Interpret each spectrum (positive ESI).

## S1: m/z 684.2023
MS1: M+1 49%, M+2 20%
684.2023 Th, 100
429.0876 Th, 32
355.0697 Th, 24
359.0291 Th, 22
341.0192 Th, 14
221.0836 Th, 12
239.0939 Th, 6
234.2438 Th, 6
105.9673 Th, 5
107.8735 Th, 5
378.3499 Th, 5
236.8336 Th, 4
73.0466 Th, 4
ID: Likely siloxane background ion. (p = 0.95). Retention time: 18.1 min. Energy setting: 21.

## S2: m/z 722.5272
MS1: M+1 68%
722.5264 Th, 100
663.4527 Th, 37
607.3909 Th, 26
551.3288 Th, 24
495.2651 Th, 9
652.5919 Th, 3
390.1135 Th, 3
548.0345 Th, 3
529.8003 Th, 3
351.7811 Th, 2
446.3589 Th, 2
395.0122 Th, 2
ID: Mass differences fit C3H9N to 663.4527. Ranked ion formulas (unconfirmed): C45H73NO4P+, score 0.34. Retention time: 18.0 min. Energy setting: 21.

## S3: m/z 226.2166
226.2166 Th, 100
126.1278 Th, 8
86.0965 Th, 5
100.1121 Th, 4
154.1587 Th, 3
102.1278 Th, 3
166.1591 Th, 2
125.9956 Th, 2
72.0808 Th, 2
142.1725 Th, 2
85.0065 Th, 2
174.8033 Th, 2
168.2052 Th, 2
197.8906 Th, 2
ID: Tentative composition C14H28NO+. (p = 0.84). Retention time: 18.0 min. Energy setting: 21.
Fragment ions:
72.0808: C4H10N+
86.0965: C5H12N+
100.1121: C6H14N+
102.1278: C6H16N+
126.1278: C8H16N+
154.1587: C10H20N+
166.1591: C11H20N+
226.2166: C14H28NO+ (precursor)

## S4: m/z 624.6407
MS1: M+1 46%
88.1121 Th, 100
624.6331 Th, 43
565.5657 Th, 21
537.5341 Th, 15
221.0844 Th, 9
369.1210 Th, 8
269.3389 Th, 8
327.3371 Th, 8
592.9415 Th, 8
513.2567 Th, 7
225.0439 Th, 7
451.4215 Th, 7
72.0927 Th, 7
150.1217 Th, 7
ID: Ranked ion formulas (unconfirmed): C39H82N3O2+, score 0.15. Retention time: 18.1 min. Energy setting: 21.

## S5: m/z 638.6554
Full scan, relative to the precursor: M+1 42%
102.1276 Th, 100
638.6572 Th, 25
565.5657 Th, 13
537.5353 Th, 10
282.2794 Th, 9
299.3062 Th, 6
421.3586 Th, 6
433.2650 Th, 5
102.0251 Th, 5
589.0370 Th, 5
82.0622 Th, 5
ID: Ranked ion formulas (unconfirmed): C40H84N3O2+, score 0.63. Under C40H84N3O2+: assigned ions: 565.5657 C36H73N2O2+, 537.5353 C34H69N2O2+, 299.3062 C18H39N2O+, 282.2794 C18H36NO+, 102.1276 C6H16N+. Retention time: 18.0 min. Energy setting: 21.

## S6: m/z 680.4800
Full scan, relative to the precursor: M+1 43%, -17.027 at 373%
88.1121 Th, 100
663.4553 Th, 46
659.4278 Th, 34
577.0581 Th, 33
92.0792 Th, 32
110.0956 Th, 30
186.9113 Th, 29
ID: Tentative composition C42H67NO4P+. A better scan would help confirm this. (p = 0.72). Retention time: 18.1 min. Energy setting: 21.
Fragment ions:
663.4553: C42H64O4P+

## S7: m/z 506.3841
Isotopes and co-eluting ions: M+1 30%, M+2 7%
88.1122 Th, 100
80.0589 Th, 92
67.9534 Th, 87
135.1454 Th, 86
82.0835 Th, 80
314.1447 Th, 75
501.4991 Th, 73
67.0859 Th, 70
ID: Tentative composition C30H52NO5+. Some main peaks are unassigned, so the spectrum may be mixed. Retention time: 18.0 min. Energy setting: 21.

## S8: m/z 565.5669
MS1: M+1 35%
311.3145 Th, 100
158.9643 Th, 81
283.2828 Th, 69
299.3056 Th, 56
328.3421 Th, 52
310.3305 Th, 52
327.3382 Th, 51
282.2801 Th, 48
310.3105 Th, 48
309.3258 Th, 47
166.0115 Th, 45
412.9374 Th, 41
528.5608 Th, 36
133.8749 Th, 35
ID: The ion is C36H73N2O2+. Some main peaks are unassigned, so the spectrum may be mixed. Retention time: 17.9 min. Energy setting: 21.

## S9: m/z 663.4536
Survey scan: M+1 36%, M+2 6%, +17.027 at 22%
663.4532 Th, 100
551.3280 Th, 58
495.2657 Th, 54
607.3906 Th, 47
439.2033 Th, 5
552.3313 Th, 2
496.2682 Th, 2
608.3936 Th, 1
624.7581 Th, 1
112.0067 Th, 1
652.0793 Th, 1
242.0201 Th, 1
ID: Likely Tris(2,4-di-tert-butylphenyl)phosphate, CC(C)(C)c1ccc(OP(=O)(Oc2ccc(C(C)(C)C)cc2C(C)(C)C)Oc2ccc(C(C)(C)C)cc2C(C)(C)C)c(C(C)(C)C)c1 (C42H63O4P, [M+H]+). (p = 0.81). Retention time: 17.9 min. Energy setting: 21.
Ranked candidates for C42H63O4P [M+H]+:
Tris(2,4-di-tert-butylphenyl)phosphate, CC(C)(C)c1ccc(OP(=O)(Oc2ccc(C(C)(C)C)cc2C(C)(C)C)Oc2ccc(C(C)(C)C)cc2C(C)(C)C)c(C(C)(C)C)c1, p=81%
not listed, p=19%
Fragment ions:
439.2033: C26H32O4P+
495.2657: C30H40O4P+
551.3280: C34H48O4P+
607.3906: C38H56O4P+
663.4532: C42H64O4P+ (precursor)

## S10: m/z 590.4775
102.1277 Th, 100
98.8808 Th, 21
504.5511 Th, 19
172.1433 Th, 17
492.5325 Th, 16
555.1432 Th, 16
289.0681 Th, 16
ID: Tentative composition C36H64NO5+. A better scan would help confirm this. The spectrum may be mixed. Retention time: 18.0 min. Energy setting: 21.

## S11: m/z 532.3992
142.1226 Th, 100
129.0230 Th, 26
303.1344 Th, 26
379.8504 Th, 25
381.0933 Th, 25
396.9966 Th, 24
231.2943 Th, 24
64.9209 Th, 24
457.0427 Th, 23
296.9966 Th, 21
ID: Tentative composition C32H54NO5+. A better scan would help confirm this. Some main peaks are unassigned, so the spectrum may be mixed. The spectrum may be mixed. Retention time: 18.0 min. Energy setting: 21.

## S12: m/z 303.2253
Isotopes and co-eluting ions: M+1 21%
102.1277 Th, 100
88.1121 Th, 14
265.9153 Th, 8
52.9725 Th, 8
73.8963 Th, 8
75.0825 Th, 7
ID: Unassigned. Retention time: 18.0 min. Energy setting: 21.

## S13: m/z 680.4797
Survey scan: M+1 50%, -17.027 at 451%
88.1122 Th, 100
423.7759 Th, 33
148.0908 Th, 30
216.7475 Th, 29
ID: Tentative composition C42H67NO4P+. A better scan would help confirm this. (p = 0.72). Retention time: 18.0 min. Energy setting: 21.

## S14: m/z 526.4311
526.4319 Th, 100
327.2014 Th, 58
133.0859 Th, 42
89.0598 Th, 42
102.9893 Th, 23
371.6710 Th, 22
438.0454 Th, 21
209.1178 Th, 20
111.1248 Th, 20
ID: The ion is C27H60NO8+. A better scan would help confirm this. (p = 0.95). Retention time: 18.1 min. Energy setting: 21.
Fragment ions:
209.1178: C12H17O3+
327.2014: C14H31O8+
526.4319: C27H60NO8+ (precursor)

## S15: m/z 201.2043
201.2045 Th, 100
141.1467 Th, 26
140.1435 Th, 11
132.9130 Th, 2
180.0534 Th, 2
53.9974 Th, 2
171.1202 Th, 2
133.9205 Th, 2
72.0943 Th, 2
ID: The ion is C12H26NO+. What was isolated is the M+1 isotope of that ion. Retention time: 18.1 min. Energy setting: 21.

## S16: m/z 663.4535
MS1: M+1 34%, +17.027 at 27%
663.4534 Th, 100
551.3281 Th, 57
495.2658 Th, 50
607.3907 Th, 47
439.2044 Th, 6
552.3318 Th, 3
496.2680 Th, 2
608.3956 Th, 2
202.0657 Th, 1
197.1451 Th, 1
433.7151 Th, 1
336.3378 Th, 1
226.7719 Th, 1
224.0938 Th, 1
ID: Likely Tris(2,4-di-tert-butylphenyl)phosphate, CC(C)(C)c1ccc(OP(=O)(Oc2ccc(C(C)(C)C)cc2C(C)(C)C)Oc2ccc(C(C)(C)C)cc2C(C)(C)C)c(C(C)(C)C)c1 (C42H63O4P, [M+H]+). (p = 0.81). Retention time: 18.1 min. Energy setting: 21.
Ranked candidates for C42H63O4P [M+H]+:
Tris(2,4-di-tert-butylphenyl)phosphate, CC(C)(C)c1ccc(OP(=O)(Oc2ccc(C(C)(C)C)cc2C(C)(C)C)Oc2ccc(C(C)(C)C)cc2C(C)(C)C)c(C(C)(C)C)c1, p=81%
not listed, p=19%
Fragment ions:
439.2044: C26H32O4P+
495.2658: C30H40O4P+
551.3281: C34H48O4P+
607.3907: C38H56O4P+
663.4534: C42H64O4P+ (precursor)

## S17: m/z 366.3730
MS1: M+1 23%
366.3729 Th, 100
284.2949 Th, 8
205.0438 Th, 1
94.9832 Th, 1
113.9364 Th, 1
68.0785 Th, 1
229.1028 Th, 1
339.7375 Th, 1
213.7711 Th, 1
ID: Tentative composition C24H48NO+. (p = 0.84). Retention time: 18.0 min. Energy setting: 21.
Ranked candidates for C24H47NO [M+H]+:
N-cyclohexyloctadecanamide, CCCCCCCCCCCCCCCCCC(=O)NC1CCCCC1, p=13%
not listed, p=87%
Fragment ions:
284.2949: C18H38NO+
366.3729: C24H48NO+ (precursor)

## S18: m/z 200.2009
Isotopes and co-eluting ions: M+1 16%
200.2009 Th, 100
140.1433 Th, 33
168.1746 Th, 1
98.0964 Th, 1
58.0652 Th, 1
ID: C12H26NO+; most likely C12H25NO as [M+H]+. No structure assigned. (p = 0.88). Retention time: 18.1 min. Energy setting: 21.
Fragment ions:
140.1433: C9H18N+
200.2009: C12H26NO+ (precursor)

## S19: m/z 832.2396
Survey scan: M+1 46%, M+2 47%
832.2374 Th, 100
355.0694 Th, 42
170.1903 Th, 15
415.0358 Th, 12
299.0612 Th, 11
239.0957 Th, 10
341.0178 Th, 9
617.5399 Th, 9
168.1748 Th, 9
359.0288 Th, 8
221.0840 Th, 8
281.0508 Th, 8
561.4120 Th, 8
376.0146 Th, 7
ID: Not annotated. Retention time: 18.1 min. Energy setting: 21.

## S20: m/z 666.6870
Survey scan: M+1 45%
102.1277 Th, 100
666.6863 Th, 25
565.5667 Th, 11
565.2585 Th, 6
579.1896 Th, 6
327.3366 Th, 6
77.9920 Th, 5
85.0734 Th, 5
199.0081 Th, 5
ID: Ranked ion formulas (unconfirmed): C42H88N3O2+, score 0.36. Retention time: 18.0 min. Energy setting: 21.

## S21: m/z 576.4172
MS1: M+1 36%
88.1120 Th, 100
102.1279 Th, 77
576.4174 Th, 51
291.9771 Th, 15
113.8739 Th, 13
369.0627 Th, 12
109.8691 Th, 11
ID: Not annotated. Retention time: 18.0 min. Energy setting: 21.

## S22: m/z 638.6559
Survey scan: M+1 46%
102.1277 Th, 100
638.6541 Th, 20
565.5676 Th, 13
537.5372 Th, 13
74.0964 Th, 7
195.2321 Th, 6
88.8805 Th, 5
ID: Ranked ion formulas (unconfirmed): C40H84N3O2+, score 0.21. Retention time: 18.1 min. Energy setting: 21.

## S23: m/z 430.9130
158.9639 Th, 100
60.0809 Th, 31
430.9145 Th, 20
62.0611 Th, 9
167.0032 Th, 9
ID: Likely inorganic or metal-containing ion. A better scan would help confirm this. (p = 0.78) The spectrum may be mixed. Retention time: 18.1 min. Energy setting: 21.

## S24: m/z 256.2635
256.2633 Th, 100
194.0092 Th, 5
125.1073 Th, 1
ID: The ion is C16H34NO+. Possibly formed in the source. The spectrum may be mixed. Retention time: 18.0 min. Energy setting: 21.

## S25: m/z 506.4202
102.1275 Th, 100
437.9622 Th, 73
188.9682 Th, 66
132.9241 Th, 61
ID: Tentative composition C31H56NO4+. Some main peaks are unassigned, so the spectrum may be mixed. The spectrum may be mixed. Retention time: 18.0 min. Energy setting: 21.

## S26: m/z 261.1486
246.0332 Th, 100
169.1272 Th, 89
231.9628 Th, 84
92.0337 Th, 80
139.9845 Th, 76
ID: The ion is C16H21O3+. Another ion of the same compound would help confirm this. Retention time: 18.0 min. Energy setting: 21.

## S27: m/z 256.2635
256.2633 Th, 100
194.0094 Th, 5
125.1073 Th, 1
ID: The ion is C16H34NO+. Possibly formed in the source. The spectrum may be mixed. Retention time: 18.1 min. Energy setting: 21.

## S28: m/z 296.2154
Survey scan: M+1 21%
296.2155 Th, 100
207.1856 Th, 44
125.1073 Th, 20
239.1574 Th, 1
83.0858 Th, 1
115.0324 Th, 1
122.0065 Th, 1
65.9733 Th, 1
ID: Ranked ion formulas (unconfirmed): C16H30N3S+, score 0.86. If right, neutral C16H29N3S, [M+H]+. Under C16H30N3S+: fragment formulas: 207.1856 C13H23N2+, 125.1073 C7H13N2+. Retention time: 18.0 min. Energy setting: 21.

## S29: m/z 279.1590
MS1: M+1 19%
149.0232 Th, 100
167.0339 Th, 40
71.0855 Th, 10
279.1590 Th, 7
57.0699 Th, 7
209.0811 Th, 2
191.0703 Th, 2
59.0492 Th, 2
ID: Tentatively MEHP, CCCCC(CC)COC(=O)c1ccccc1C(=O)O (C16H22O4, [M+H]+). (p = 0.67). Retention time: 18.0 min. Energy setting: 21.
Ranked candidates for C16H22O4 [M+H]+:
MEHP, CCCCC(CC)COC(=O)c1ccccc1C(=O)O, p=67%
Octyl hydrogen phthalate, CCCCCCCCOC(=O)c1ccccc1C(=O)O, p=4%
not listed, p=29%
Fragment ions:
57.0699: C4H9+
71.0855: C5H11+
149.0232: C8H5O3+
167.0339: C8H7O4+
279.1590: C16H23O4+ (precursor)

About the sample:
Sample origin: Homo sapiens; human cytomegalovirus
Instrument: Thermo Orbitrap Exploris 240
Strain: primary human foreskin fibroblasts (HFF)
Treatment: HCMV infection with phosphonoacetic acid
Time: 72 hours post infection
Dose: 100 ug/mL
Method: positive mode, reversed phase C18
Material: cultured primary fibroblast cells
Data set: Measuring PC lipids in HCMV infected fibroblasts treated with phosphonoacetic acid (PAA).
